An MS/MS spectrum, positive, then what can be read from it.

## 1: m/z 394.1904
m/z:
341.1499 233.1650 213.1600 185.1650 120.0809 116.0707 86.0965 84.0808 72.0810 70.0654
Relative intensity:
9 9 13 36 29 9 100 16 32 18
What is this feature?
Fragments with one fitting formula: 120.0809 C8H10N+, 116.0707 C5H10NO2+, 86.0965 C5H12N+, 84.0808 C5H10N+, 72.0810 C4H10N+, 70.0654 C4H8N+. Often a marker: 120.0809 (phenylalanine immonium), 86.0965 (leucine or isoleucine immonium), 84.0808 (lysine or pipecolate immonium); isomers are possible. Observed at 2.0 min.

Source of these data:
Organism: Mus musculus
MS platform: Q-Exactive
Preparation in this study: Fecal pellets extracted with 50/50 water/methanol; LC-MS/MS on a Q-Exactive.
This injection: extract: 50/50 water/methanol; genotype: LDLR knockout; setting: On counter; treatment: room air control; cage: 11; time: collection 1; dose: 4 weeks; material: feces; medium: high-fat diet; latitude and longitude as deposited: 32.84 N, 117.26 W
Title: Mouse Fecal Metabolites
